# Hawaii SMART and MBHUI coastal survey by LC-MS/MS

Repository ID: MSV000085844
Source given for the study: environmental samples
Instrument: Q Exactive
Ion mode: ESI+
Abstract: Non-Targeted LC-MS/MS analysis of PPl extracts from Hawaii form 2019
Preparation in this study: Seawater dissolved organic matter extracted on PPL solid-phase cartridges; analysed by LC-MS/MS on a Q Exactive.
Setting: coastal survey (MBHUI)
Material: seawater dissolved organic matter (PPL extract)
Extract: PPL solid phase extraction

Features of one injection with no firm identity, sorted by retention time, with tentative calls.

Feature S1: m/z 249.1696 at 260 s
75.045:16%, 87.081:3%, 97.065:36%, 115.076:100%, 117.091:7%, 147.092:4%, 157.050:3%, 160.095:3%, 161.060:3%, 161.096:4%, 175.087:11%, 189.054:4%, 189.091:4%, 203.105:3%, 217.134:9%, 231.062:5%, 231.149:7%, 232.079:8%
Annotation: Ion formula probably C12H25O5+. Another ion of the same compound would help confirm this.
Assigned peaks: 117.091 C6H13O2+ loss of C6H12O3; 115.076 C6H11O2+ loss of C6H14O3; 97.065 C6H9O+ loss of C6H16O4; 75.045 C3H7O2+ loss of C9H18O3

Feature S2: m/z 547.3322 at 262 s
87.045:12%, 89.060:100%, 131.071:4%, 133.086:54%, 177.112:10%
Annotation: [M+H]+ of C24H50O13, probably dodecaethylene glycol, OCCOCCOCCOCCOCCOCCOCCOCCOCCOCCOCCOCCO.
Structure candidates for C24H50O13 [M+H]+, most likely first: dodecaethylene glycol, OCCOCCOCCOCCOCCOCCOCCOCCOCCOCCOCCOCCO (84%); something else (16%)
Assigned peaks: 177.112 C8H17O4+ (*CCOCCOCCOCCO); 133.086 C6H13O3+ (*CCOCCOCCO); 89.060 C4H9O2+ (*CCOCCO); 87.045 C4H7O2+

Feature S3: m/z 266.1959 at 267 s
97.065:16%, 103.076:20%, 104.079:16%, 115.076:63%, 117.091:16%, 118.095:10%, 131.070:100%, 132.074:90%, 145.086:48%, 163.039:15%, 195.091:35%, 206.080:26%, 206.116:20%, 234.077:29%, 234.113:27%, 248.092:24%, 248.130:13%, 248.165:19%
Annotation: Ion C12H28NO5+, likely [M+NH4]+ of C12H24O5; structure open.

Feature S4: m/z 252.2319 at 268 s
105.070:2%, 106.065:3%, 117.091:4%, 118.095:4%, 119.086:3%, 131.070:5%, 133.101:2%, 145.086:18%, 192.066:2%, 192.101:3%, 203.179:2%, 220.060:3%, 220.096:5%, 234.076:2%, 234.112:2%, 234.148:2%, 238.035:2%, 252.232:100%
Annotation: Ion formula probably C16H30NO+. This spectrum alone may not be enough to confirm it.

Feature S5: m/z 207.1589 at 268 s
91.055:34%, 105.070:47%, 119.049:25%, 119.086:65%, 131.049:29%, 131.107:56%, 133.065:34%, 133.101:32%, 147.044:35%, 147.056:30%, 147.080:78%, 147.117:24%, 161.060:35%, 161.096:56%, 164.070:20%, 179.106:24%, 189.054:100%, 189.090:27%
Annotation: The ion is C10H23O4+. A better scan would help confirm this. Some main peaks are unassigned, so the spectrum may be mixed.

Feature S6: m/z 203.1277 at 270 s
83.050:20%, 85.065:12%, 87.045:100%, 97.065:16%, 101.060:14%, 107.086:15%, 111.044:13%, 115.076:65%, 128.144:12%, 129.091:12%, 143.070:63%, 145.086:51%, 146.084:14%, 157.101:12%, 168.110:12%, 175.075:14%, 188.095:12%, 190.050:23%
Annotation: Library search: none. No confident formula. Low-mass fragments fit 145.086 C7H13O3+, 143.070 C7H11O3+, 115.076 C6H11O2+, 101.060 C5H9O2+, 97.065 C6H9O+, 87.045 C4H7O2+, 85.065 C5H9O+, 83.050 C5H7O+.

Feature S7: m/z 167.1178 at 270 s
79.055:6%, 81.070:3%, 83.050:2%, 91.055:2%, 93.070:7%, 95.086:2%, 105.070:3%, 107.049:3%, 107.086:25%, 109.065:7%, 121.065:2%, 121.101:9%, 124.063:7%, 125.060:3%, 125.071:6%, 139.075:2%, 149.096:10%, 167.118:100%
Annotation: Ion C9H15N2O+, likely [M+H]+ of C9H14N2O; structure open.
Assigned peaks: 167.118 precursor; 125.071 C6H9N2O+ loss of C3H6; 124.063 C6H8N2O+•; 121.065 C8H9O+ loss of CH6N2; 109.065 C7H9O+ loss of C2H6N2; 107.086 C8H11+ loss of CH4N2O; 107.049 C7H7O+ loss of C2H8N2; 105.070 C8H9+ loss of CH6N2O; 95.086 C7H11+ loss of C2H4N2O; 93.070 C7H9+ loss of C2H6N2O; 91.055 C7H7+ loss of C2H8N2O; 83.050 C5H7O+ loss of C4H8N2; 81.070 C6H9+ loss of C3H6N2O; 79.055 C6H7+ loss of C3H8N2O

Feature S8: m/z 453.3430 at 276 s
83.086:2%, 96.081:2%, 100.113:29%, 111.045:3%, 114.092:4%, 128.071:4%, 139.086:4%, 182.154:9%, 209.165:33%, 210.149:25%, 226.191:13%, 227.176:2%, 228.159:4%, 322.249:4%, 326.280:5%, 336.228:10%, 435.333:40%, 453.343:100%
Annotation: The ion is C24H45N4O4+.
Assigned peaks: 453.343 precursor; 322.249 C18H32N3O2+ loss of C6H13NO2; 228.159 C12H22NO3+; 227.176 C12H23N2O2+; 226.191 C12H24N3O+; 210.149 C12H20NO2+; 209.165 C12H21N2O+; 182.154 C11H20NO+; 139.086 C7H11N2O+; 128.071 C6H10NO2+; 114.092 C6H12NO+; 111.045 C6H7O2+; 100.113 C6H14N+; 96.081 C6H10N+; 83.086 C6H11+

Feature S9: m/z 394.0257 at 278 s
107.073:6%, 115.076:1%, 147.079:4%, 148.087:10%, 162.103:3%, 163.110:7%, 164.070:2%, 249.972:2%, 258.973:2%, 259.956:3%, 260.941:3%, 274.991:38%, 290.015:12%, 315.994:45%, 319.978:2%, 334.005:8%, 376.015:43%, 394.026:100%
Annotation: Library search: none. No confident formula. Losses from the precursor: C2H4O2 to 334.005. Low-mass fragments fit 162.103 C9H12N3+.

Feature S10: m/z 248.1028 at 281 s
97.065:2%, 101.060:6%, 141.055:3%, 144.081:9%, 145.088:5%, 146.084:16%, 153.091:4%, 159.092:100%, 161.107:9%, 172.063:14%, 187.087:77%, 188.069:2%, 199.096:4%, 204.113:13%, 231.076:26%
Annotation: Ion C12H14N3O3+, likely [M+H]+ of C12H13N3O3; structure open.
Assigned peaks: 231.076 C12H11N2O3+ loss of NH3; 204.113 C11H14N3O+ loss of CO2; 187.087 C11H11N2O+ loss of CH3NO2; 172.063 C10H8N2O+•; 161.107 C10H13N2+ loss of C2HNO3; 159.092 C10H11N2+ loss of C2H3NO3; 146.084 C9H10N2+•; 144.081 C10H10N+ loss of C2H4N2O3; 101.060 C5H9O2+ loss of C7H5N3O

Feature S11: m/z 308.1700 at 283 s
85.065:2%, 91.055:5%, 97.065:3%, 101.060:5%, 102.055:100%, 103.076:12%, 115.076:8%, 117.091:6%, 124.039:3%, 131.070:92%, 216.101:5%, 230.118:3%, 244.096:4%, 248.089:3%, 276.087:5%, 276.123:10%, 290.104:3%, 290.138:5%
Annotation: Ion formula probably C13H26NO7+.
Assigned peaks: 131.070 C6H11O3+ loss of C7H15NO4; 117.091 C6H13O2+ loss of C7H13NO5; 115.076 C6H11O2+ loss of C7H15NO5; 103.076 C5H11O2+; 102.055 C4H8NO2+; 101.060 C5H9O2+; 91.055 C7H7+

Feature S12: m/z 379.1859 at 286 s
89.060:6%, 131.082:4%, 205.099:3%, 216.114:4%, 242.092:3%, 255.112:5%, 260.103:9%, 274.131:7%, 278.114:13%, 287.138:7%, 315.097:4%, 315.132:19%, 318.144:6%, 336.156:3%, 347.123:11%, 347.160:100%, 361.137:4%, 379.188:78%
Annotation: Ion C19H27N2O6+, likely [M+H]+ of C19H26N2O6; structure open.

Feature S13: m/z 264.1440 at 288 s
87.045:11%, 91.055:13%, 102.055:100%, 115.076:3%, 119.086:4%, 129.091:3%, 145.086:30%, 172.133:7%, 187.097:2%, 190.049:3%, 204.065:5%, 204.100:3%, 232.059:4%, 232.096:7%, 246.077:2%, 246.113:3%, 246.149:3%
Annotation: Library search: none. No confident formula. Low-mass fragments fit 102.055 C4H8NO2+, 91.055 C7H7+, 87.045 C4H7O2+.

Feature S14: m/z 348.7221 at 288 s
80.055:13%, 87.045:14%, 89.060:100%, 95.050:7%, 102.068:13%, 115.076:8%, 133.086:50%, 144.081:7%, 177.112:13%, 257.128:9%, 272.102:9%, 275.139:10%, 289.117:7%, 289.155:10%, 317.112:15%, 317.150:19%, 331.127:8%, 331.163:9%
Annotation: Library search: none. No confident formula. Low-mass fragments fit 144.081 C10H10N+, 133.086 C6H13O3+, 115.076 C6H11O2+, 95.050 C6H7O+, 89.060 C4H9O2+, 87.045 C4H7O2+. Possible markers: 133.086 (polyethylene glycol unit), 89.060 (polyethylene glycol unit).

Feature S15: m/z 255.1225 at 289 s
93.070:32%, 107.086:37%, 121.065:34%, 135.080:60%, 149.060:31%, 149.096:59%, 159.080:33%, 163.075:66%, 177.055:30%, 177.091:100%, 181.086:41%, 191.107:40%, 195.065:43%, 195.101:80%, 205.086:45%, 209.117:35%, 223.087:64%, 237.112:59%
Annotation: Ion C13H19O5+, likely [M+H]+ of C13H18O5; structure open.
Assigned peaks: 237.112 C13H17O4+ loss of H2O; 209.117 C12H17O3+ loss of CH2O2; 205.086 C12H13O3+ loss of CH6O2; 195.101 C11H15O3+ loss of C2H4O2; 195.065 C10H11O4+ loss of C3H8O; 191.107 C12H15O2+ loss of CH2O2 + H2O; 181.086 C10H13O3+ loss of C3H6O2; 177.091 C11H13O2+ loss of C2H6O3; 177.055 C10H9O3+ loss of C3H10O2; 163.075 C10H11O2+ loss of C3H8O3; 159.080 C11H11O+ loss of C2H8O4; 149.096 C10H13O+ loss of C3H6O4; 149.060 C9H9O2+ loss of C4H10O3; 135.080 C9H11O+ loss of C4H8O4; 121.065 C8H9O+ loss of C5H10O4; 107.086 C8H11+ loss of C5H8O5; 93.070 C7H9+ loss of C6H10O5

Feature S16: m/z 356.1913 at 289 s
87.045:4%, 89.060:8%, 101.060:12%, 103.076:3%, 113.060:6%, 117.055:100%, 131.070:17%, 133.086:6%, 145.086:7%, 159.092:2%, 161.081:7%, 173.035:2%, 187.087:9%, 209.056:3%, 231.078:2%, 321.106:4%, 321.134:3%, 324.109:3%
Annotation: Ion C14H30NO9+, likely [M+NH4]+ of C14H26O9; structure open.
Structure candidates for C14H26O9 [M+NH4]+, most likely first: COC(=O)COCCOCCOCCOCCOCC(=O)OC (11%); O=C(O)CCOCCOCCOCCOCCOCCC(=O)O (8%); something else (81%)
Assigned peaks: 161.081 C7H13O4+ loss of C7H17NO5; 145.086 C7H13O3+; 133.086 C6H13O3+; 131.070 C6H11O3+; 117.055 C5H9O3+; 113.060 C6H9O2+; 101.060 C5H9O2+; 89.060 C4H9O2+; 87.045 C4H7O2+

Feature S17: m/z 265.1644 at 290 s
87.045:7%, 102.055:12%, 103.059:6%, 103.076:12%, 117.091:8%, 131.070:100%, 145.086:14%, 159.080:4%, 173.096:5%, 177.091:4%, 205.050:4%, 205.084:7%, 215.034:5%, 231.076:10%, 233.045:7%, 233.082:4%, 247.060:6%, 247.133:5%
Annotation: Ion C12H25O6+, likely [M+H]+ of C12H24O6; structure open.
Assigned peaks: 145.086 C7H13O3+ loss of C5H12O3; 131.070 C6H11O3+ loss of C6H14O3; 117.091 C6H13O2+ loss of C6H12O4; 103.076 C5H11O2+ loss of C7H14O4; 87.045 C4H7O2+ loss of C8H18O4

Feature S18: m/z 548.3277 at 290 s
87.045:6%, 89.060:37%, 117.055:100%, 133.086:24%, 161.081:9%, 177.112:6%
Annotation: [M+NH4]+ of C23H46O13, probably COC(=O)COCCOCCOCCOCCOCCOCCOCCOCCOCCOCCO.
Structure candidates for C23H46O13 [M+NH4]+, most likely first: COC(=O)COCCOCCOCCOCCOCCOCCOCCOCCOCCOCCO (73%); O=C(O)CCOCCOCCOCCOCCOCCOCCOCCOCCOCCOCCO (4%); something else (23%)
Assigned peaks: 177.112 C8H17O4+ (*CCOCCOCCOCCO); 161.081 C7H13O4+; 133.086 C6H13O3+ (*CCOCCOCCO); 117.055 C5H9O3+; 89.060 C4H9O2+ (*CCOCCO); 87.045 C4H7O2+

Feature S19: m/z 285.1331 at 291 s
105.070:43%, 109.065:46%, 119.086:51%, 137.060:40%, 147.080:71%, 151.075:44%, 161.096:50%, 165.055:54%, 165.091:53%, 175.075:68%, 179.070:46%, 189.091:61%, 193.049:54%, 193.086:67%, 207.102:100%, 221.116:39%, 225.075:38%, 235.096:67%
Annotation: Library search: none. No confident formula. Losses from the precursor: C6H12O6 to 105.070. Low-mass fragments fit 119.086 C9H11+, 109.065 C7H9O+, 105.070 C8H9+.

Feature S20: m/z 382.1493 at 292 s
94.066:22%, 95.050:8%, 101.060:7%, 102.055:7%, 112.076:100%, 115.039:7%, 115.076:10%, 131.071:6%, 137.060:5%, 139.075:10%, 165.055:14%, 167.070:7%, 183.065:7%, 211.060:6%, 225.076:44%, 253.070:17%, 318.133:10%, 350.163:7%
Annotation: Ion formula probably C18H24NO8+.
Assigned peaks: 225.076 C11H13O5+ loss of C7H11NO3; 183.065 C9H11O4+ loss of C9H13NO4; 167.070 C9H11O3+; 165.055 C9H9O3+; 139.075 C8H11O2+; 137.060 C8H9O2+; 131.071 C6H11O3+; 115.076 C6H11O2+; 115.039 C5H7O3+; 112.076 C6H10NO+; 102.055 C4H8NO2+; 101.060 C5H9O2+; 95.050 C6H7O+; 94.066 C6H8N+

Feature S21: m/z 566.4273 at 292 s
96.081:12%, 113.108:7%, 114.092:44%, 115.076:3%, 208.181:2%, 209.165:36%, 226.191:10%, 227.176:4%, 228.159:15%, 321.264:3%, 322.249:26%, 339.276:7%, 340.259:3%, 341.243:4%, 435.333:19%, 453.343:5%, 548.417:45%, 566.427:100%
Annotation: Ion formula probably C30H56N5O5+.
Assigned peaks: 566.427 precursor; 339.276 C18H35N4O2+; 321.264 C17H37O5+; 227.176 C12H23N2O2+; 226.191 C12H24N3O+; 209.165 C12H21N2O+; 208.181 C12H22N3+; 115.076 C6H11O2+; 114.092 C6H12NO+; 113.108 C6H13N2+; 96.081 C6H10N+

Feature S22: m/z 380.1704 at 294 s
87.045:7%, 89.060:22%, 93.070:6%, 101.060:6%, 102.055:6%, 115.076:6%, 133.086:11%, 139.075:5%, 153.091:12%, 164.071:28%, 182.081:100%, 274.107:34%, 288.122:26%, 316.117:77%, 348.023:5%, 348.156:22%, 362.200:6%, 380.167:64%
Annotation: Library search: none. No confident formula. Low-mass fragments fit 133.086 C6H13O3+, 115.076 C6H11O2+, 102.055 C4H8NO2+, 101.060 C5H9O2+, 93.070 C7H9+, 89.060 C4H9O2+, 87.045 C4H7O2+. Possible markers: 89.060 (polyethylene glycol unit).

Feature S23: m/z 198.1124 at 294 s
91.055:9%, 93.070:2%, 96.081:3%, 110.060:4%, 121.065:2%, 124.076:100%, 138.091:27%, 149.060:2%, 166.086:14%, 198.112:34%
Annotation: Ion C10H16NO3+, likely [M+H]+ of C10H15NO3; structure open.
Assigned peaks: 198.112 precursor; 166.086 C9H12NO2+ loss of CH4O; 138.091 C8H12NO+ loss of C2H4O2; 124.076 C7H10NO+ loss of C3H6O2; 91.055 C7H7+ loss of C3H9NO3

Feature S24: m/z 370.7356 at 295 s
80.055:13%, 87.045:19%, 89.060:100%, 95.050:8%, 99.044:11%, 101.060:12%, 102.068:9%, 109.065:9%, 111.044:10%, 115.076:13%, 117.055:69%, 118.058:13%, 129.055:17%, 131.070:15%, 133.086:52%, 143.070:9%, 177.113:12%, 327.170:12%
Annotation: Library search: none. No confident formula. Low-mass fragments fit 143.070 C7H11O3+, 133.086 C6H13O3+, 131.070 C6H11O3+, 129.055 C6H9O3+, 117.055 C5H9O3+, 115.076 C6H11O2+, 111.044 C6H7O2+, 109.065 C7H9O+, 101.060 C5H9O2+, 99.044 C5H7O2+, 95.050 C6H7O+, 89.060 C4H9O2+, 87.045 C4H7O2+. Possible markers: 133.086 (polyethylene glycol unit), 89.060 (polyethylene glycol unit).

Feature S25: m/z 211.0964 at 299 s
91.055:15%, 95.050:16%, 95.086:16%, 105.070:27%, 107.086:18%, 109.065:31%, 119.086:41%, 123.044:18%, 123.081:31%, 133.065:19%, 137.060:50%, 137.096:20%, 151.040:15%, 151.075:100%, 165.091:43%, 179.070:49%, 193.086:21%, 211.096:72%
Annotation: Ion C11H15O4+, likely [M+H]+ of C11H14O4; structure open.
Assigned peaks: 211.096 precursor; 193.086 C11H13O3+ loss of H2O; 179.070 C10H11O3+ loss of CH4O; 165.091 C10H13O2+ loss of CH2O2; 151.075 C9H11O2+ loss of C2H4O2; 151.040 C8H7O3+ loss of C3H8O; 137.096 C9H13O+ loss of C2H2O3; 137.060 C8H9O2+ loss of C3H6O2; 133.065 C9H9O+ loss of C2H6O3; 123.081 C8H11O+ loss of C3H4O3; 123.044 C7H7O2+ loss of C4H8O2; 119.086 C9H11+ loss of C2H4O4; 109.065 C7H9O+ loss of C4H6O3; 107.086 C8H11+ loss of C3H4O4; 105.070 C8H9+ loss of C3H6O4; 95.086 C7H11+ loss of C4H4O4; 95.050 C6H7O+ loss of C5H8O3; 91.055 C7H7+ loss of C4H8O4
